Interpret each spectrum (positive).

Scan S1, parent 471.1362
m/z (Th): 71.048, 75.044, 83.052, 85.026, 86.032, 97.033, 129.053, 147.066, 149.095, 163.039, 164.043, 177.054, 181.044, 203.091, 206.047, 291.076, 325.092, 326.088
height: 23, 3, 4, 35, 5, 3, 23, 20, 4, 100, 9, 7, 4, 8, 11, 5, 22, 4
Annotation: Reads as metal adduct ion. Estimated probability 0.58. tR 355 s.

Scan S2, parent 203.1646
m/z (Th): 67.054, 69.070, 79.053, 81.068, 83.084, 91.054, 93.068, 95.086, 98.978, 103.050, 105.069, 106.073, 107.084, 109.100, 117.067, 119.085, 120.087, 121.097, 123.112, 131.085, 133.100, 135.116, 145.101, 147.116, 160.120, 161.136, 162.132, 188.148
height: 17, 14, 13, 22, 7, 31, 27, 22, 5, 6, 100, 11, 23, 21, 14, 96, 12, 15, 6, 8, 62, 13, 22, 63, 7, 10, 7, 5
ion: C5H7+, C5H9+, C6H7+, -, C6H11+, C7H7+, -, C7H11+, -, -, C8H9+ (C3H14O3 lost), -, C8H11+ (C3H12O3 lost), C8H13+ (C3H10O3 lost), -, C9H11+ (C2H12O3 lost), -, -, -, -, C10H13+ (CH10O3 lost), C10H15+ (CH8O3 lost), -, -, -, -, -, -
Annotation: Composition C11H23O3+; not identified further. A better scan would help confirm this. Estimated probability 0.93. tR 928 s.

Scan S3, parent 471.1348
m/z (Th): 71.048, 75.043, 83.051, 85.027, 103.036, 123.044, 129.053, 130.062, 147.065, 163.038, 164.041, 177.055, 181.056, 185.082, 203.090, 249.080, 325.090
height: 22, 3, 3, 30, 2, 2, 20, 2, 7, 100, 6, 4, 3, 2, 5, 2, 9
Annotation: Reads as metal adduct ion. Estimated probability 0.58. tR 358 s.

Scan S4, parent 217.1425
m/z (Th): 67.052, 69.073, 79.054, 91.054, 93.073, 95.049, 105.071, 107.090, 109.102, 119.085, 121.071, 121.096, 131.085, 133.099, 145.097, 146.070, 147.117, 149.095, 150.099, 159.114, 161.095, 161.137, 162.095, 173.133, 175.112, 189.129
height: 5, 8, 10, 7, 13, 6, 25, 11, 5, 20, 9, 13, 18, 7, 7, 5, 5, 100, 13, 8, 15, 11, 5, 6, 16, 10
ion: -, -, C6H7+, C7H7+, -, C6H7O+, C8H9+, -, C8H13+, C9H11+ (C2H10O4 lost), -, -, C10H11+ (CH10O4 lost), -, -, -, -, C10H13O+ (CH8O3 lost), -, -, -, -, -, -, -, -
Annotation: Best ion formula, uncertain: C11H21O4+. Estimated probability 0.67. tR 771 s.

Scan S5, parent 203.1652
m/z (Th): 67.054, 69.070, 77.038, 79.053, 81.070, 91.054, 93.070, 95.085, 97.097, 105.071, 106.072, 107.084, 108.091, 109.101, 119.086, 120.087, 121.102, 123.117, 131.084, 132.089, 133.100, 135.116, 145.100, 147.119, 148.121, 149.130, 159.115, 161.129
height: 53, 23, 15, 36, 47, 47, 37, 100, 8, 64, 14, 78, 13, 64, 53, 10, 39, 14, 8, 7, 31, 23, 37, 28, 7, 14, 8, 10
ion: C5H7+, C5H9+, C6H5+, C6H7+, C6H9+, C7H7+, C7H9+, C7H11+, -, C8H9+ (C3H14O3 lost), -, C8H11+ (C3H12O3 lost), -, C8H13+ (C3H10O3 lost), C9H11+ (C2H12O3 lost), -, C9H13+ (C2H10O3 lost), C9H15+ (C2H8O3 lost), -, -, C10H13+ (CH10O3 lost), C10H15+ (CH8O3 lost), -, -, -, -, -, -
Annotation: Composition C11H23O3+; not identified further. A better scan would help confirm this. Estimated probability 0.96. tR 945 s.

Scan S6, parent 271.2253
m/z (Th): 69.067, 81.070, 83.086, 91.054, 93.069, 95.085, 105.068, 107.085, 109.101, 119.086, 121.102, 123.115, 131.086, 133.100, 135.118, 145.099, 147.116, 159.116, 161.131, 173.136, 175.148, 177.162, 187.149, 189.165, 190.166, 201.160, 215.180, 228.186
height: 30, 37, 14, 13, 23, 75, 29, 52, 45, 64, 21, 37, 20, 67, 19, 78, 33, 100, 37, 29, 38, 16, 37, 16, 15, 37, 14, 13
ion: -, C6H9+, C6H11+, C7H7+, C7H9+, C7H11+, C8H9+, C8H11+, C8H13+, C9H11+, C9H13+, C9H15+, C10H11+, C10H13+, C10H15+, -, C11H15+, -, -, -, C13H19+ (C3H12O3 lost), C13H21+ (C3H10O3 lost), C14H19+ (C2H12O3 lost), C14H21+ (C2H10O3 lost), -, -, -, -
Annotation: Composition C16H31O3+; not identified further. Estimated probability 0.94. tR 444 s.

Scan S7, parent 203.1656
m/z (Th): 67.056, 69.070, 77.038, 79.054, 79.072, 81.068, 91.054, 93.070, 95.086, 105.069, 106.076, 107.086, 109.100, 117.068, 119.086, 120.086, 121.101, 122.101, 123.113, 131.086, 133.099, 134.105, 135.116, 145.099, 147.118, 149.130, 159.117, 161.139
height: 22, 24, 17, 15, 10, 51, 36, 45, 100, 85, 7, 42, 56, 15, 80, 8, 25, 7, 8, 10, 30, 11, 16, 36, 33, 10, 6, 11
ion: C5H7+, C5H9+, C6H5+, C6H7+, -, C6H9+, C7H7+, C7H9+, C7H11+, C8H9+ (C3H14O3 lost), -, C8H11+ (C3H12O3 lost), C8H13+ (C3H10O3 lost), -, C9H11+ (C2H12O3 lost), -, C9H13+ (C2H10O3 lost), -, -, -, C10H13+ (CH10O3 lost), -, C10H15+ (CH8O3 lost), -, -, -, -, -
Annotation: Composition C11H23O3+; not identified further. A better scan would help confirm this. Estimated probability 0.97. tR 945 s.

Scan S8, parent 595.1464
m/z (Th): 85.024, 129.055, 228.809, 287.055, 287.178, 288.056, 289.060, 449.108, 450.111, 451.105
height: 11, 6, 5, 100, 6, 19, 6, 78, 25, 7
ion: -, C6H9O3+, -, C15H11O6+, C22H23+, -, -, C21H21O11+, -, C24H19O9+
Annotation: Ion C30H27O13+, likely [M+H]+ of C30H26O13; structure open. Likely class: Flavonoids. Estimated probability 0.73. tR 343 s.
Chance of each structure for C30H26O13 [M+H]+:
- Tiliroside, O=C(C=Cc1ccc(O)cc1)OCC1OC(Oc2c(-c3ccc(O)cc3)oc3cc(O)cc(O)c3c2=O)C(O)C(O)C1O: 0.10
- buddlenoid A, O=C(C=Cc1ccc(O)cc1)OCC1OC(Oc2cc(O)c3c(=O)c(O)c(-c4ccc(O)cc4)oc3c2)C(O)C(O)C1O: 0.05
- O=C(C=Cc1ccc(O)cc1)OCC1OC(Oc2cc3c(O)cc(=O)cc-3oc2-c2ccc(O)c(O)c2)C(O)C(O)C1O: 0.04
- 7-O-(4-Hydroxycinnamoyl) astragalin, O=C(C=Cc1ccc(O)cc1)Oc1cc(O)c2c(=O)c(OC3OC(CO)C(O)C(O)C3O)c(-c3ccc(O)cc3)oc2c1: 0.03
- other: 0.78

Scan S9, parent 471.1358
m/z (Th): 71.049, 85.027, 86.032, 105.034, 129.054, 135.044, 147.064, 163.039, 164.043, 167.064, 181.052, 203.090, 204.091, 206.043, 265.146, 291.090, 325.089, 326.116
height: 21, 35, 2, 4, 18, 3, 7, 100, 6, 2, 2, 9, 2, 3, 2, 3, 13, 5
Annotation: Reads as metal adduct ion. Estimated probability 0.58. tR 359 s.

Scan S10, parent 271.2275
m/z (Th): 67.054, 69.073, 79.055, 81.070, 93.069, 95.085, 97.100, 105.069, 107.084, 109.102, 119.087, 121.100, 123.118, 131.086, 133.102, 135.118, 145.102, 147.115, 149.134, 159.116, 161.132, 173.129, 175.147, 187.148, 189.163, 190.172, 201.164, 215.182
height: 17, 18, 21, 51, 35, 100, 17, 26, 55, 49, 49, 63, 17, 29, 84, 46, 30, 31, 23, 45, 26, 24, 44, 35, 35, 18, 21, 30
ion: C5H7+, -, C6H7+, C6H9+, C7H9+, C7H11+, C7H13+, C8H9+, C8H11+, C8H13+, C9H11+, C9H13+, C9H15+, C10H11+, C10H13+, C10H15+, C11H13+, -, C11H17+, -, -, -, C13H19+ (C3H12O3 lost), C14H19+ (C2H12O3 lost), C14H21+ (C2H10O3 lost), -, C15H21+ (CH10O3 lost), -
Annotation: Best ion formula, uncertain: C16H31O3+. Estimated probability 0.56. tR 534 s.

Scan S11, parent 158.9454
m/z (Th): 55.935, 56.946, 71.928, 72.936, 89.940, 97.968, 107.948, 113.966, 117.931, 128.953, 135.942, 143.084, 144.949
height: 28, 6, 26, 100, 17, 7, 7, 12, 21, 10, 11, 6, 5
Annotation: Reads as inorganic or metal-containing ion. Estimated probability 0.80. tR 1669 s.

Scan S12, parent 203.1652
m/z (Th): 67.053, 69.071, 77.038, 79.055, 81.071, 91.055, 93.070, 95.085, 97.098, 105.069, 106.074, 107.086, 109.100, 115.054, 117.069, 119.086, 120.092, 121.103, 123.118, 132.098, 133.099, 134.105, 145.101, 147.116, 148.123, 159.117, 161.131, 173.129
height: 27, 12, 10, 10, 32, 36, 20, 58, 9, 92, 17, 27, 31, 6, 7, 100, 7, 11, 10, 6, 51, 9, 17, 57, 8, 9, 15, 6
ion: C5H7+, C5H9+, C6H5+, C6H7+, C6H9+, C7H7+, C7H9+, C7H11+, -, C8H9+ (C3H14O3 lost), -, C8H11+ (C3H12O3 lost), C8H13+ (C3H10O3 lost), -, -, C9H11+ (C2H12O3 lost), -, -, C9H15+ (C2H8O3 lost), -, C10H13+ (CH10O3 lost), -, -, -, -, -, -, -
Annotation: Best ion formula, uncertain: C11H23O3+. A better scan would help confirm this. Estimated probability 0.90. tR 871 s.

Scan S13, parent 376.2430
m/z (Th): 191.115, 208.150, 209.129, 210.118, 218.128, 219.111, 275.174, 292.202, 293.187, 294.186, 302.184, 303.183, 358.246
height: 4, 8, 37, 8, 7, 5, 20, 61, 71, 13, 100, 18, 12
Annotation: Best ion formula, uncertain: C22H34NO4+. A better scan would help confirm this. tR 771 s.

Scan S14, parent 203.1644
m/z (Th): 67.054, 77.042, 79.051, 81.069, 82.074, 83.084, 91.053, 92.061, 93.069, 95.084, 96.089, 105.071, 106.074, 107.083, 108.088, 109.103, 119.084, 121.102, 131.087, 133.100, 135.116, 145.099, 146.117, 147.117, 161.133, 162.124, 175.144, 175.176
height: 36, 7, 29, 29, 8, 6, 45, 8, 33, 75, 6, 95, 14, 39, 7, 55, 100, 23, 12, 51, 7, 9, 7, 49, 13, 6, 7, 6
ion: C5H7+, -, -, C6H9+, -, C6H11+, C7H7+, -, C7H9+, C7H11+, -, C8H9+ (C3H14O3 lost), -, -, -, -, C9H11+ (C2H12O3 lost), C9H13+ (C2H10O3 lost), -, C10H13+ (CH10O3 lost), C10H15+ (CH8O3 lost), -, -, -, -, -, -, -
Annotation: Composition C11H23O3+; not identified further. A better scan would help confirm this. Estimated probability 0.95. tR 899 s.

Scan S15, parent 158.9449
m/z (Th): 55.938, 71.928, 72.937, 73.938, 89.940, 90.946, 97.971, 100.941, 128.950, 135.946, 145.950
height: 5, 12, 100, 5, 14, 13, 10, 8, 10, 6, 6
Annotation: Reads as inorganic or metal-containing ion. Estimated probability 0.80. tR 1668 s.

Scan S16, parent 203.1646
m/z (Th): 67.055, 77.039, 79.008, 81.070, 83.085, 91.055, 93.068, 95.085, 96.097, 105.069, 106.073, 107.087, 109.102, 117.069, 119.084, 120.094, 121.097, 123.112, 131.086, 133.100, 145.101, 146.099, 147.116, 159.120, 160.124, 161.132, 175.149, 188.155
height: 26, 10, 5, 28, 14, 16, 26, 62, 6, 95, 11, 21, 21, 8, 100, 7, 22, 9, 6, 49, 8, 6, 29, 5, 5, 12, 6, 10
ion: C5H7+, C6H5+, -, C6H9+, C6H11+, C7H7+, C7H9+, C7H11+, -, C8H9+ (C3H14O3 lost), -, -, C8H13+ (C3H10O3 lost), -, C9H11+ (C2H12O3 lost), -, -, -, -, C10H13+ (CH10O3 lost), -, -, -, -, -, -, -, -
Annotation: Composition C11H23O3+; not identified further. A better scan would help confirm this. Estimated probability 0.94. tR 1047 s.

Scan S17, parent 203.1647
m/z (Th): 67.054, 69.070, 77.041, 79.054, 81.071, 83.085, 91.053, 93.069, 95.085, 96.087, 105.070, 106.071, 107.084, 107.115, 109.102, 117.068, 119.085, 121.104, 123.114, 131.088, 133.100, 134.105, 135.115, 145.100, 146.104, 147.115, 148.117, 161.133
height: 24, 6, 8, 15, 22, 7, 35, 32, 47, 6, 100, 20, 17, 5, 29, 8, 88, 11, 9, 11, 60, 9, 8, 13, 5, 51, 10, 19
ion: C5H7+, C5H9+, -, C6H7+, C6H9+, C6H11+, C7H7+, C7H9+, C7H11+, -, C8H9+ (C3H14O3 lost), -, C8H11+ (C3H12O3 lost), -, C8H13+ (C3H10O3 lost), -, C9H11+ (C2H12O3 lost), -, -, -, C10H13+ (CH10O3 lost), -, -, -, -, -, -, -
Annotation: Composition C11H23O3+; not identified further. A better scan would help confirm this. Estimated probability 0.90. tR 867 s.

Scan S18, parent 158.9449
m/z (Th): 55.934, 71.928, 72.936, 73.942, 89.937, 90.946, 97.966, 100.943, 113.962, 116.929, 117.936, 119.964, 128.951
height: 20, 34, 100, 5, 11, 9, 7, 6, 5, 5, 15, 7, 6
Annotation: Reads as inorganic or metal-containing ion. Estimated probability 0.80. tR 1671 s.

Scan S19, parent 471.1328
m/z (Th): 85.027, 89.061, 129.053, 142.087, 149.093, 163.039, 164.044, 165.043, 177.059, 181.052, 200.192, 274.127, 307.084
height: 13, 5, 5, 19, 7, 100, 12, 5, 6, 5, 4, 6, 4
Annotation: Reads as metal adduct ion. Estimated probability 0.58. tR 377 s.

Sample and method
Sample origin: Eremophila oppositifolia
Acquired on: micrOTOF-Q II
Material: leaf extract
Setting: eremean
Phylogenetic clade: h
Dataset: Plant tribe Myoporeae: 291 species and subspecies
